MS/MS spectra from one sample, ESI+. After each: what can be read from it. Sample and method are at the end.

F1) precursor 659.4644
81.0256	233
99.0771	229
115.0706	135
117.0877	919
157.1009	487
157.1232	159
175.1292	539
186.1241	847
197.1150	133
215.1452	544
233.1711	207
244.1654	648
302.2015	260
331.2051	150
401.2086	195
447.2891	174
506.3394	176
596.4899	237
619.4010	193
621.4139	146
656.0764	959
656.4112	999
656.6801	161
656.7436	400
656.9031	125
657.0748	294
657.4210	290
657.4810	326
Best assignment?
Low-mass fragments fit 157.1232 C9H17O2+, 157.1009 C12H13+. No formula scored well. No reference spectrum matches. Retention time: 5.7 min.

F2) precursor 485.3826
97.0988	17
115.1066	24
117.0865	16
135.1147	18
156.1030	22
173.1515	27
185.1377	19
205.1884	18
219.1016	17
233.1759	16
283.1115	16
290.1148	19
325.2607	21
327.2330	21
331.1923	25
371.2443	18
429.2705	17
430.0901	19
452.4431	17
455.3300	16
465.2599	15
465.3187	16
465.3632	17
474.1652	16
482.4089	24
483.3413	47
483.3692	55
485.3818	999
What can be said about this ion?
Composition C26H54NaO6+; not identified further. Another ion of the same compound would help confirm this. Retention time: 5.7 min.

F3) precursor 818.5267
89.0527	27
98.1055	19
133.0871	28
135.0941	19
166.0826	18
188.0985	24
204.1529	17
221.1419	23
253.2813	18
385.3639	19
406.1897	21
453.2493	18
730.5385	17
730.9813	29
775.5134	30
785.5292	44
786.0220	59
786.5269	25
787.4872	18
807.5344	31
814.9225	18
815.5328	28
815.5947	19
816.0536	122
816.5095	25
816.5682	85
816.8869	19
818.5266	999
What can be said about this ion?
Mass differences fit CH5N to 787.4872, HNCO to 775.5134. No formula scored well. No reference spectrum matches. Retention time: 5.7 min.

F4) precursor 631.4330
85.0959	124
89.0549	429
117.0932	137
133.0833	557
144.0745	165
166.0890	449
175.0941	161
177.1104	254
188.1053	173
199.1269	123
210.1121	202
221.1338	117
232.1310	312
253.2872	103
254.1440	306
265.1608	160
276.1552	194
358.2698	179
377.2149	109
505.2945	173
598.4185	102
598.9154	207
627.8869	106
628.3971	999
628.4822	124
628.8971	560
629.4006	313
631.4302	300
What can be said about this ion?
Low-mass fragments fit 144.0745 C5H10N3O2+. No formula scored well. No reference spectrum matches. Retention time: 5.8 min.

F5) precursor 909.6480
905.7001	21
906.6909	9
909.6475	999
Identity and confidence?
Tentative composition C46H94NaO15+. Another ion of the same compound would help confirm this. Retention time: 5.9 min.

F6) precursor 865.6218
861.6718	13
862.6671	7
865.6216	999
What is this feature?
Tentative composition C44H90NaO14+. Another ion of the same compound would help confirm this. Retention time: 6.0 min.

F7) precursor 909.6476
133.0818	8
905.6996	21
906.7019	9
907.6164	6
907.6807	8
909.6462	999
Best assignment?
Tentative composition C46H94NaO15+. Another ion of the same compound would help confirm this. Retention time: 6.0 min.

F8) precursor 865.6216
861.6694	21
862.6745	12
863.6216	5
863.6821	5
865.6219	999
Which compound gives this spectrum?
Tentative composition C44H90NaO14+. Another ion of the same compound would help confirm this. Retention time: 6.0 min.

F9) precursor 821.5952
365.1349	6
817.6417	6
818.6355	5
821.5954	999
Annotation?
Tentative composition C42H86NaO13+. Another ion of the same compound would help confirm this. Retention time: 6.0 min.

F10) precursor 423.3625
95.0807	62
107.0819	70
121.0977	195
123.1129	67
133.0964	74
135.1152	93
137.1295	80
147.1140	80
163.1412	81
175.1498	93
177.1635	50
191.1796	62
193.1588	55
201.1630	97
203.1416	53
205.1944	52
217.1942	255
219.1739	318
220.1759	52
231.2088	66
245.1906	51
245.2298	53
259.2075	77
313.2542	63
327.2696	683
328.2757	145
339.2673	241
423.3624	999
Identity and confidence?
Ion C30H47O+, likely [M+H]+ of C30H46O; structure open. Estimated probability 0.84. Retention time: 6.0 min.
Peak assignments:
- 135.1152: C10H15+
- 177.1635: C13H21+
- 191.1796: C14H23+
- 193.1588: C13H21O+
- 201.1630: C15H21+
- 203.1416: C14H19O+
- 205.1944: C15H25+
- 217.1942: C16H25+
- 219.1739: C15H23O+
- 231.2088: C17H27+ (loss of C13H20O)
- 245.1906: C17H25O+ (loss of C13H22)
- 313.2542: C22H33O+ (loss of C8H14)
- 327.2696: C23H35O+ (loss of C7H12)
- 339.2673: C24H35O+ (loss of C6H12)
- 423.3624: C30H47O+ precursor

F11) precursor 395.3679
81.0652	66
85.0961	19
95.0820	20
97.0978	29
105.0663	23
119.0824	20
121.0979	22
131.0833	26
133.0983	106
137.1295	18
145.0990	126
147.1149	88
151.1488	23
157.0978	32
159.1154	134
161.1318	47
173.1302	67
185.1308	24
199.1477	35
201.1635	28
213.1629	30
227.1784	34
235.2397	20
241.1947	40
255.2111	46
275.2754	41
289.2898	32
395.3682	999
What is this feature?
Tentative composition C29H47+. Likely class: Steroids and steroid derivatives. Estimated probability 0.88. Retention time: 6.0 min.
Peak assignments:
- 131.0833: C10H11+
- 145.0990: C11H13+
- 147.1149: C11H15+
- 151.1488: C11H19+
- 159.1154: C12H15+
- 161.1318: C12H17+
- 173.1302: C13H17+
- 185.1308: C14H17+
- 199.1477: C15H19+ (loss of C14H28)
- 201.1635: C15H21+ (loss of C14H26)
- 213.1629: C16H21+ (loss of C13H26)
- 227.1784: C17H23+ (loss of C12H24)
- 235.2397: C17H31+ (loss of C12H16)
- 241.1947: C18H25+ (loss of C11H22)
- 255.2111: C19H27+ (loss of C10H20)
- 289.2898: C21H37+ (loss of C8H10)
- 395.3682: C29H47+ precursor
Possible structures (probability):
- Ikshusterol, CCC(CCC(C)C1CCC2C3C(O)C=C4CC(O)CCC4(C)C3CCC12C)C(C)C as [M+H-2H2O]+, p=19%
- Stigmast-4-ene-3,6-diol, CCC(CCC(C)C1CCC2C3CC(O)C4=CC(O)CCC4(C)C3CCC12C)C(C)C as [M+H-2H2O]+, p=4%
- CCC(CCC(C)C1CCC2C3C=CC4=CC=CCC4(C)C3CCC12C)C(C)C as [M+H]+, p=4%
- other, p=73%

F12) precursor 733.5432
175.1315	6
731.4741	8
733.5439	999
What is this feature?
Composition C38H78NaO11+; not identified further. Another ion of the same compound would help confirm this. Retention time: 6.0 min.

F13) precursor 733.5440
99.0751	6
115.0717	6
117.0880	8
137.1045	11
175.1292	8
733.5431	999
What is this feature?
Composition C38H78NaO11+; not identified further. Another ion of the same compound would help confirm this. Retention time: 6.0 min.

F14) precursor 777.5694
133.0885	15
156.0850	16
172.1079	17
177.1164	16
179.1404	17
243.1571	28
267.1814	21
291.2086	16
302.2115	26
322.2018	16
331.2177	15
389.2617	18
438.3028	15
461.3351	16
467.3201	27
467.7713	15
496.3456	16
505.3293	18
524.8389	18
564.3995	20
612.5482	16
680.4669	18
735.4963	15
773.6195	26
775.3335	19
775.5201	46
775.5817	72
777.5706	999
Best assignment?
Composition C40H82NaO12+; not identified further. Another ion of the same compound would help confirm this. Retention time: 6.0 min.

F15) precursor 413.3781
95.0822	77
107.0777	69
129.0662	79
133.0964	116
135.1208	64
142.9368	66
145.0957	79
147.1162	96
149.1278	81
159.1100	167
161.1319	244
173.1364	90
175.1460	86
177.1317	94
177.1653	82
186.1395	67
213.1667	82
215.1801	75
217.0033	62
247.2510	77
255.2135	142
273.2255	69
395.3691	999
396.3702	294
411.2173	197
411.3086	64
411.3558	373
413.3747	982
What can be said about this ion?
Composition C29H49O+; not identified further. Retention time: 6.0 min.

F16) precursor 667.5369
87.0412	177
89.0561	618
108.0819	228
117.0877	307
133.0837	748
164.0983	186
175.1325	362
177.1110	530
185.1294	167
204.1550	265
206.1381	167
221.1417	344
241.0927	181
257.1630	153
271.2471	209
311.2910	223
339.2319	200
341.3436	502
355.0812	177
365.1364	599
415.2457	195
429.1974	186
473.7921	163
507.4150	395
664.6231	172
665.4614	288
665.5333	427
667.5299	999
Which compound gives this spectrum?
Tentative composition C36H75O10+. Retention time: 6.0 min.

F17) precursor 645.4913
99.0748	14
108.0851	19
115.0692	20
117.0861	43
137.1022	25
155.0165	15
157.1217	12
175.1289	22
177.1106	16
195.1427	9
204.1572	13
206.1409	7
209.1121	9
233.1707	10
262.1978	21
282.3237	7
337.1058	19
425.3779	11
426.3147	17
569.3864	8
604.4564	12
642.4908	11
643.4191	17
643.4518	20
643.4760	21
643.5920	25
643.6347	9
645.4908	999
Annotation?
Composition C34H70NaO9+; not identified further. Another ion of the same compound would help confirm this. Retention time: 6.1 min.

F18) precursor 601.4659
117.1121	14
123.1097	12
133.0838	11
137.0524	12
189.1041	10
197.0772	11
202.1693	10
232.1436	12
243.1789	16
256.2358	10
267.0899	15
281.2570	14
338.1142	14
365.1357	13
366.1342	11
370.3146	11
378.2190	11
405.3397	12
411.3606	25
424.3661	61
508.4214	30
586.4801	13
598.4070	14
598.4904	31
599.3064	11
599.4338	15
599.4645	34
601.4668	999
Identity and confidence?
Composition C32H66NaO8+; not identified further. Another ion of the same compound would help confirm this. Retention time: 6.1 min.

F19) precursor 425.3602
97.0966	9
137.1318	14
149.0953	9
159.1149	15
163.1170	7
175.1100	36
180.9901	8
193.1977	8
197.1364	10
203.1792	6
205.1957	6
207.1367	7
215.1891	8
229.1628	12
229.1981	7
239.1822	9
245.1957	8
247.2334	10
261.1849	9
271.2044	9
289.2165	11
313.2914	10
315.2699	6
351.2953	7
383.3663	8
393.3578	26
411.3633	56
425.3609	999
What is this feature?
Composition C24H50NaO4+; not identified further. Another ion of the same compound would help confirm this. Retention time: 6.1 min.

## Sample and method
Organism: Homo sapiens
MS platform: maXis
Study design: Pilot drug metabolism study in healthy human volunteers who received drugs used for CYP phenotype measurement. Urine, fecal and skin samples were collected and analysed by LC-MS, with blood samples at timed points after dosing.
Run details: material: skin; clinical group: healthy
Data set: DrugMetabolism
Keywords: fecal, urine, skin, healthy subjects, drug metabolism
